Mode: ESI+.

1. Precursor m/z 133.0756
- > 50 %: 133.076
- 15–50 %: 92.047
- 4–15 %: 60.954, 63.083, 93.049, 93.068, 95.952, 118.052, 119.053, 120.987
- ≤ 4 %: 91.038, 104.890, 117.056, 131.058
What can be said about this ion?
Tentative composition C8H9N2+. A better scan would help confirm this. Observed at 40 s.

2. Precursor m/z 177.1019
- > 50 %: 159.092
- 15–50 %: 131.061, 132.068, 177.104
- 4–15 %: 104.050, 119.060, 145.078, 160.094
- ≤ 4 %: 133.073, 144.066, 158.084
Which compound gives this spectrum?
Likely formula C10H12N2O ([M+H]+, ion C10H13N2O+). A better scan would help confirm this. Observed at 49 s.
Possible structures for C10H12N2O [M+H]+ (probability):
3-(1H-benzimidazol-2-yl)propan-1-ol, OCCCc1nc2ccccc2[nH]1 0.37
other 0.63
Fragment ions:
104.050 C7H6N+ (C3H7NO lost)
119.060 C7H7N2+ (C3H6O lost)
131.061 C8H7N2+ (C2H6O lost)
145.078 C9H9N2+ (CH4O lost)
159.092 C10H11N2+ (H2O lost)
177.104 C10H13N2O+ precursor

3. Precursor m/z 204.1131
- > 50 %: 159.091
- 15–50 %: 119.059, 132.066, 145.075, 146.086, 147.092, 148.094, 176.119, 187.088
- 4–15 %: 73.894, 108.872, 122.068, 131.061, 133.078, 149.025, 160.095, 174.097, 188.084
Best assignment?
Likely formula C11H13N3O ([M+H]+, ion C11H14N3O+). Observed at 49 s.
Possible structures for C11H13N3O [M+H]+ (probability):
2-(4-aminophenyl)-1,5-dimethylpyrazol-3-one, Cc1cc(=O)n(-c2ccc(N)cc2)n1C 0.26
CC1CC(=O)NN=C1c1ccc(N)cc1 0.06
other 0.68
Fragment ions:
119.059 C7H7N2+ (C4H7NO lost)
131.061 C8H7N2+ (C3H7NO lost)
145.075 C9H9N2+ (C2H5NO lost)
147.092 C9H11N2+ (C2H3NO lost)
159.091 C10H11N2+ (CH3NO lost)
176.119 C10H14N3+ (CO lost)
187.088 C11H11N2O+ (NH3 lost)
188.084 C10H10N3O+ (CH4 lost)

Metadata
MS platform: impact
Study design: Marine sea surface water and sea spray aerosol samples were collected over a period of weeks in a mesocosm-type study (CAICE). Surface water was extracted on C18 or carbon (CARB) solid-phase filters and compared with aerosol samples by LC-MS.
Sample metadata: material: sea surface water; method: injection 20 uL; extract: carbon solid-phase filter
Dataset: CAICE CARB C18 Aerosol Headspace Samples Maxis Impact LCMS Runs
Tags: CAICE
